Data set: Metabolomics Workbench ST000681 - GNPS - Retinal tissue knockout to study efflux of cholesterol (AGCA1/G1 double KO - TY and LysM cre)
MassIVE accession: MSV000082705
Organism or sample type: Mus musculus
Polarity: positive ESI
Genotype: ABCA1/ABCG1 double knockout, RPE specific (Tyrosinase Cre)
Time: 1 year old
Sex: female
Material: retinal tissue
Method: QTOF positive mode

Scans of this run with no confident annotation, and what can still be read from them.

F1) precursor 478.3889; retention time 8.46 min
Big peaks (>20%) | 88.1127 [C5H14N+] 478.3897 [C29H52NO4+ precursor]
Mid-size peaks (5-20%) | 366.2655 [C21H36NO4+ loss of C8H16]
Small peaks (<5%) | 352.3568 380.2781 [C22H38NO4+ loss of C7H14]
Result: Ion formula probably C29H52NO4+. Confidence 0.59.

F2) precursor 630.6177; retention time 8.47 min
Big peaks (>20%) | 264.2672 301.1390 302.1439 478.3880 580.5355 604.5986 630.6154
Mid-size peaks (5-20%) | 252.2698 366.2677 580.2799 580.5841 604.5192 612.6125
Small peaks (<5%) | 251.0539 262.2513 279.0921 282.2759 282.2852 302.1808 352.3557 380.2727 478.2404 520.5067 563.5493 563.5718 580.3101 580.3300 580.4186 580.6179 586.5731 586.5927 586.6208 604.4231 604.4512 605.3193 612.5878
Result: Ion formula probably C42H80NO2+.

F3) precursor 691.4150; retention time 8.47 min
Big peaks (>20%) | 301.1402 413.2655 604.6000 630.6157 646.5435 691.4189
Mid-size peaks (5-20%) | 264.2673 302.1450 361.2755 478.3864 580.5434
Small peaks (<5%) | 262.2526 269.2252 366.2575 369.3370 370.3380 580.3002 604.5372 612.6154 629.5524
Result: Ion formula probably C40H60NaO8+. This scan alone may not settle the call.

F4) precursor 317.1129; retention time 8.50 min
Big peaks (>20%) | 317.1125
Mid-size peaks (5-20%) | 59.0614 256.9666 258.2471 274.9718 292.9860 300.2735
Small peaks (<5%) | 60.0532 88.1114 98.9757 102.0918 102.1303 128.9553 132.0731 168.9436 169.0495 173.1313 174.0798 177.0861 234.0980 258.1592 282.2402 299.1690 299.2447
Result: Low-mass fragments fit 102.0918 C5H12NO+, 88.1114 C5H14N+. Formula: undetermined. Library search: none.

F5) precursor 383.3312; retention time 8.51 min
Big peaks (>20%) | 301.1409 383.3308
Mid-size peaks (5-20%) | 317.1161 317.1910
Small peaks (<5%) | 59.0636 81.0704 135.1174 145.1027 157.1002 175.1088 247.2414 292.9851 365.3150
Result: Ion formula probably C27H43O+. Possibly formed in the source.

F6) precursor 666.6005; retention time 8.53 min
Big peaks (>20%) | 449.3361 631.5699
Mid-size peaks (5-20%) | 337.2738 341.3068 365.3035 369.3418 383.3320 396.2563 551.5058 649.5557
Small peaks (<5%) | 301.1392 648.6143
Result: The ion is C41H80NO5+. This scan alone may not settle the call.

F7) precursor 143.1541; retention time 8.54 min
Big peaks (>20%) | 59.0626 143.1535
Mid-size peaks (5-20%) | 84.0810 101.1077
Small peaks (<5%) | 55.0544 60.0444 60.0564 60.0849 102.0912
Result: Likely formula C8H18N2 ([M+H]+, ion C8H19N2+).

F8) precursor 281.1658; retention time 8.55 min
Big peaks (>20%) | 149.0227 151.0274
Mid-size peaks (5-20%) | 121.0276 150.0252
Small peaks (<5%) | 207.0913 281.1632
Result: Likely formula C16H22O4 ([M+H]+, ion C16H23O4+). The selected precursor is its M+2 isotope peak. Confidence 0.71.

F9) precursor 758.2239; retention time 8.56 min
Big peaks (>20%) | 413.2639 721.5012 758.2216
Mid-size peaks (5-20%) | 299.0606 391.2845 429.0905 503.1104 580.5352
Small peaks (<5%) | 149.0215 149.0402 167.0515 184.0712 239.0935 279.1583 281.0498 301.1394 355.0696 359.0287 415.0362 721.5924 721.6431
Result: Likely siloxane background ion. This scan alone may not settle the call. Confidence 0.93.

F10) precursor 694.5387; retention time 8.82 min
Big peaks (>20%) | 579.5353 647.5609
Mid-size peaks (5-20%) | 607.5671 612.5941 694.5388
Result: The ion is C37H77NO8P+. This scan alone may not settle the call. Some main peaks are unassigned, so the spectrum may be mixed.

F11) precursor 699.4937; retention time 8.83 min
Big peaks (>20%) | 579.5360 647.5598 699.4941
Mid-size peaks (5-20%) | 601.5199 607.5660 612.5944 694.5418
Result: Ion formula probably C37H73NaO8P+. This ion alone may not settle the call.

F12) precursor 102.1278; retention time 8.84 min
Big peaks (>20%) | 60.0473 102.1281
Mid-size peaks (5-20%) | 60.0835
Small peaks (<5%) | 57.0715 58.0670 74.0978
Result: Ion formula probably C6H16N+.

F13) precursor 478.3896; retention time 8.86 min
Big peaks (>20%) | 88.1129 [C5H14N+] 413.2665 478.3878 [C29H52NO4+ precursor]
Mid-size peaks (5-20%) | 391.2838 [C24H39O4+ loss of C5H13N]
Small peaks (<5%) | 149.0215
Result: Ion formula probably C29H52NO4+. This scan alone may not settle the call. Confidence 0.81.

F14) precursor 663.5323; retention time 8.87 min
Big peaks (>20%) | 301.1403 [C13H26KO5+] 478.3915 579.5367 [C37H71O4+ loss of C2H5KO]
Mid-size peaks (5-20%) | 413.2658 [C21H42KO5+] 551.3350 579.2956 607.3925 663.5394 [C39H76KO5+ precursor]
Small peaks (<5%) | 495.2757 607.5831 625.5229 625.6189
Result: Ion formula probably C39H76KO5+.

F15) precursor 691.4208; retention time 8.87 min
Big peaks (>20%) | 301.1410 [C16H22NaO4+] 413.2665 663.4603 691.4191 [C40H60NaO8+ precursor]
Mid-size peaks (5-20%) | 478.3856 495.2676 551.3284 579.5326 607.3825 663.5423 683.6521
Small peaks (<5%) | 439.2083 [C24H32NaO6+] 579.3011 607.4161 625.5229 663.6687 683.5392 683.5861
Result: Likely formula C40H60O8 ([M+Na]+, ion C40H60NaO8+). Confidence 0.76.
Structure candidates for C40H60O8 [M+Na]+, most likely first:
CCC(C)C(=O)c1c(O)c(CC=C(C)C)c(O)c(C(CCCCC(C)C)c2c(O)c(CC=C(C)C)c(O)c(C(O)C(C)CC)c2O)c1O (in silico) (0.16)
not listed (0.84)

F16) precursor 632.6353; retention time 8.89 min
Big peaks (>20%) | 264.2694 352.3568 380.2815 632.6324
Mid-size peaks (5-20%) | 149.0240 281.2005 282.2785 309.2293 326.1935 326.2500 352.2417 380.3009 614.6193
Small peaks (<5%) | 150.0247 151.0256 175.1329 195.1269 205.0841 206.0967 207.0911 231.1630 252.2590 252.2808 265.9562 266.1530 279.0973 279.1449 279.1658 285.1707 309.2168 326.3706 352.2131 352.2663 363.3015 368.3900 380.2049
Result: Ion formula probably C42H82NO2+.
